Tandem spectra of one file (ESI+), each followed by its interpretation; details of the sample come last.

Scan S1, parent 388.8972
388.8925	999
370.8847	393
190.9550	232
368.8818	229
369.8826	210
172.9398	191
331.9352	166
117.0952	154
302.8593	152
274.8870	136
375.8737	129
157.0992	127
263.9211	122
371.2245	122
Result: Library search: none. Formula: undetermined. Mass differences fit H2O to 370.8847. Retention time: 5.4 min.

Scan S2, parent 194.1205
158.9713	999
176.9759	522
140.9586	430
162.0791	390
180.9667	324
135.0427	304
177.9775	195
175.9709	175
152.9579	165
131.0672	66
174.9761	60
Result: Likely inorganic or metal-containing ion. A better scan would help confirm this. Confidence 0.72. Retention time: 5.5 min.

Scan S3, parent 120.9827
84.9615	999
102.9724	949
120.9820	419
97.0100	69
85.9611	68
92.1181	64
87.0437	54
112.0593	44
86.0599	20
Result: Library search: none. Formula: undetermined. Mass differences fit H2O to 102.9724, 2 H2O to 84.9615. Retention time: 5.6 min.

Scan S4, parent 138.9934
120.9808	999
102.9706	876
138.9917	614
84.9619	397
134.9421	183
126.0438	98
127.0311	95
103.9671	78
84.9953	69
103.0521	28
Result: Likely calcium adduct ion: CaCH7O5+. Confidence 0.79. Retention time: 5.6 min.

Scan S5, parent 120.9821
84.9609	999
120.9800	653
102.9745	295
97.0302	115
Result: Likely calcium adduct ion: CaCH5O4+. A better scan would help confirm this. Confidence 0.78. Retention time: 5.7 min.

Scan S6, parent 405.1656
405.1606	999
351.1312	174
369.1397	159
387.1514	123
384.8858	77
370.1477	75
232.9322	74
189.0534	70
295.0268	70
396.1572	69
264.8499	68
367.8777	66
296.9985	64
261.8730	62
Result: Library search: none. Tentative formulas, best first: C18H26N2NaO7+, score 0.10. Mass differences fit 3 H2O to 351.1312. Retention time: 5.8 min.

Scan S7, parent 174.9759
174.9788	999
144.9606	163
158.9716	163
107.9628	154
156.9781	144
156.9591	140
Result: Likely inorganic or metal-containing ion. A better scan would help confirm this. Confidence 0.63. Retention time: 5.8 min.

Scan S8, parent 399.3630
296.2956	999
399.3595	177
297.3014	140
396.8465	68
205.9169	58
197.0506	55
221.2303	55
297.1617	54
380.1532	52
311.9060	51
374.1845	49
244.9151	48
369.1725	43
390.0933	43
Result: Likely pendecamaine, CCCCCCCCCCCCCCCC(=O)NCCC[N+](C)(C)CC(=O)[O-] or a close isomer (C23H46N2O3, [M+H]+). A better scan would help confirm this. Confidence 0.75. Retention time: 5.9 min.
Peak assignments: 399.3595: C23H47N2O3+ precursor | 296.2956: C19H38NO+
Structure candidates for C23H46N2O3 [M+H]+, most likely first: pendecamaine, CCCCCCCCCCCCCCCC(=O)NCCC[N+](C)(C)CC(=O)[O-]: 0.75 | none of these: 0.25

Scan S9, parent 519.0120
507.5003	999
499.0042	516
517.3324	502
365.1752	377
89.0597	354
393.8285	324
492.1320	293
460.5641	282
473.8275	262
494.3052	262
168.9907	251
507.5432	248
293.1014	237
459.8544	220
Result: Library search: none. Formula: undetermined. Mass differences fit HF to 499.0042. Low-mass fragments fit 89.0597 C4H9O2+. Commonly read as 89.0597 (polyethylene glycol unit), though other structures fit. Retention time: 5.9 min.

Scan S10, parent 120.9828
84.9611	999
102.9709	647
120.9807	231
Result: Likely inorganic or metal-containing ion. A better scan would help confirm this. Confidence 0.78. Retention time: 5.9 min.

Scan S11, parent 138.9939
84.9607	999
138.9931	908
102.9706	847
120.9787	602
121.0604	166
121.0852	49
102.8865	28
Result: Likely calcium adduct ion: CaCH7O5+. Confidence 0.79. Retention time: 5.9 min.

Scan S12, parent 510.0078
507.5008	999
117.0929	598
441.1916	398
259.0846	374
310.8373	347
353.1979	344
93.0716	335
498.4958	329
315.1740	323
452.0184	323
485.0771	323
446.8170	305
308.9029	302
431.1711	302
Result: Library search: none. Formula: undetermined. Low-mass fragments fit 117.0929 C6H13O2+, 93.0716 C7H9+. Retention time: 5.9 min.

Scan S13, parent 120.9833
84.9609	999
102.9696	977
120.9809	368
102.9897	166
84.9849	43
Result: Likely inorganic or metal-containing ion. A better scan would help confirm this. Confidence 0.77. Retention time: 5.9 min.

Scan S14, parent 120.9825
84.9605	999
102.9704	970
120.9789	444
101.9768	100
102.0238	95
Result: Likely inorganic or metal-containing ion. A better scan would help confirm this. Confidence 0.75. Retention time: 5.9 min.

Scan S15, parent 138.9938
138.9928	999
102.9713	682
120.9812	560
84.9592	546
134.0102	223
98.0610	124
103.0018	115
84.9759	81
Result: Likely calcium adduct ion: CaCH7O5+. Confidence 0.79. Retention time: 5.9 min.

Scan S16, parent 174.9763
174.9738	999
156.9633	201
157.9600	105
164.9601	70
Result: Likely inorganic or metal-containing ion. A better scan would help confirm this. Confidence 0.76. Retention time: 5.9 min.

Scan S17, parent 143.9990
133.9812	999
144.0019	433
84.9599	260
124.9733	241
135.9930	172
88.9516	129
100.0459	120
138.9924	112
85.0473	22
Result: Likely inorganic or metal-containing ion. Confidence 0.80. Retention time: 6.0 min.

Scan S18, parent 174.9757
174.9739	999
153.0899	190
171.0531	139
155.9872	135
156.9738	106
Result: Likely inorganic or metal-containing ion. A better scan would help confirm this. Confidence 0.78. Retention time: 6.0 min.

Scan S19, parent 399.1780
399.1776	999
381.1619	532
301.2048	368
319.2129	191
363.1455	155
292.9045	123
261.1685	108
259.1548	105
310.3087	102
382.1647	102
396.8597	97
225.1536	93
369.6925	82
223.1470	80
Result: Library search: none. Formula: undetermined. Mass differences fit HPO3 to 319.2129, C6H8O6 to 223.1470. Retention time: 6.0 min.

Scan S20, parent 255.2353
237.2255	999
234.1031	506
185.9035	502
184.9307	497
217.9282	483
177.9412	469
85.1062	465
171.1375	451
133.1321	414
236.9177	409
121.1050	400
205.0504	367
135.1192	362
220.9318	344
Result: Tentative composition C16H31O2+. A better scan would help confirm this. Much of the strong signal is not assigned to this ion. Retention time: 6.0 min.

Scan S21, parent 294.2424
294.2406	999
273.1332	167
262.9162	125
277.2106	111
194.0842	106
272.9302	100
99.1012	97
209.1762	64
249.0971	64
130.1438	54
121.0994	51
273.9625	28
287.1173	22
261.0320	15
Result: Tentative composition C18H32NO2+. A better scan would help confirm this. Retention time: 6.1 min.

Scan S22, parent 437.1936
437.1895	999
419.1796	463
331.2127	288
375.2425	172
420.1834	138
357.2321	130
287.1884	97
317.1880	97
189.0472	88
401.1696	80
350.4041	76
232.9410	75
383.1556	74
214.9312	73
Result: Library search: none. Formula: undetermined. Mass differences fit H2O to 419.1796, 2 H2O to 401.1696. Retention time: 6.1 min.

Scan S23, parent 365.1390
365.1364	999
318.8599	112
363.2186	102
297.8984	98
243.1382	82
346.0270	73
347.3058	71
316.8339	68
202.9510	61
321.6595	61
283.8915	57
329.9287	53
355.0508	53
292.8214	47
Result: The ion is C20H22NaO5+. Another ion of the same compound would help confirm this. Retention time: 6.1 min.

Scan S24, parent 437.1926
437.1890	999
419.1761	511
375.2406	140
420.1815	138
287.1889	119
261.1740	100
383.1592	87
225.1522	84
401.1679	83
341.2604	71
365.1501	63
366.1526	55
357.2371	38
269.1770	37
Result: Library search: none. Formula: undetermined. Mass differences fit 2 H2O to 401.1679, 3 H2O to 383.1592. Retention time: 6.1 min.

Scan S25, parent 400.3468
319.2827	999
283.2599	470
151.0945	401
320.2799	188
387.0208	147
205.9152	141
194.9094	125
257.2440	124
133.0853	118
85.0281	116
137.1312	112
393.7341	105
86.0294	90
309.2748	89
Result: Tentative composition C23H46NO4+. A better scan would help confirm this. Confidence 0.81. Retention time: 6.1 min.
Peak assignments: 320.2799: C17H38NO4+ loss of C6H8 | 319.2827: C18H39O4+ loss of C5H7N | 137.1312: C10H17+ | 85.0281: C4H5O2+

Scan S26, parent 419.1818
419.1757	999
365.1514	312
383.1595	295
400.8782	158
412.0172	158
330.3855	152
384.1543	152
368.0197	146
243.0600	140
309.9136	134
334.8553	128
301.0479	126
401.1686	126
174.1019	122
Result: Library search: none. Formula: undetermined. Mass differences fit H2O to 401.1686, 2 H2O to 383.1595, 3 H2O to 365.1514. Retention time: 6.2 min.

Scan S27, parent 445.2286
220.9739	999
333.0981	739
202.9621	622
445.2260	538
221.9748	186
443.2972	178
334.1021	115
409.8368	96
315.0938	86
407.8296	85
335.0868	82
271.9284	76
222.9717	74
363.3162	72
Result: [M+Na]+ of C20H38O7S; best candidate, uncertain: Docusate, CCCCC(CC)COC(=O)CC(C(=O)OCC(CC)CCCC)S(=O)(=O)O. Confidence 0.61. Retention time: 6.2 min.
Peak assignments: 445.2260: C20H38NaO7S+ precursor | 333.0981: C12H22NaO7S+ | 202.9621: C4H4NaO6S+
Structure candidates for C20H38O7S [M+Na]+, most likely first: Docusate, CCCCC(CC)COC(=O)CC(C(=O)OCC(CC)CCCC)S(=O)(=O)O: 0.61 | CCC(C)CC(C)(C)OC(=O)CC(C(=O)OC(C)(C)CC(C)CC)S(=O)(=O)O: 0.05 | CCCCCC(C)(C)OC(=O)CC(C(=O)OC(C)(C)CCCCC)S(=O)(=O)O: 0.04 | CCCC(C)C(CC)OC(=O)CC(C(=O)OC(CC)C(C)CCC)S(=O)(=O)O: 0.03 | none of these: 0.27

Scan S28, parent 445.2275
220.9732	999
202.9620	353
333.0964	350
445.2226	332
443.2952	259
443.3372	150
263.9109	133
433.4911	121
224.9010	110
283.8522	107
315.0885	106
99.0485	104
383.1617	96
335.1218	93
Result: [M+Na]+ of C20H38O7S; best candidate, uncertain: Docusate, CCCCC(CC)COC(=O)CC(C(=O)OCC(CC)CCCC)S(=O)(=O)O. Another ion of the same compound would help confirm this. Confidence 0.53. Retention time: 6.3 min.
Peak assignments: 445.2226: C20H38NaO7S+ precursor | 333.0964: C12H22NaO7S+ | 315.0885: C12H20NaO6S+ | 202.9620: C4H4NaO6S+

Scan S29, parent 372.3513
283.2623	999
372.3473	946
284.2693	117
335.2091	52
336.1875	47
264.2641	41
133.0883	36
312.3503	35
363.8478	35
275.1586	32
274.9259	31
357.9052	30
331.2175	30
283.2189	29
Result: Tentative composition C22H46NO3+. A better scan would help confirm this. Confidence 0.76. Retention time: 6.3 min.
Peak assignments: 372.3473: C22H46NO3+ precursor | 283.2623: C18H35O2+ loss of C4H11NO

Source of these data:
Organism or sample type: Homo sapiens
Instrument: maXis
Preparation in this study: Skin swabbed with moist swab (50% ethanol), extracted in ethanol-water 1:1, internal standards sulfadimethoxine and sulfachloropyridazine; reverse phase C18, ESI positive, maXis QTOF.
Material: facial skin swab
Clinical group: healthy
Extract: ethanol-water 1:1
Method: C18 reverse phase, ESI positive, maXis
Dataset: Shiseido skin samples
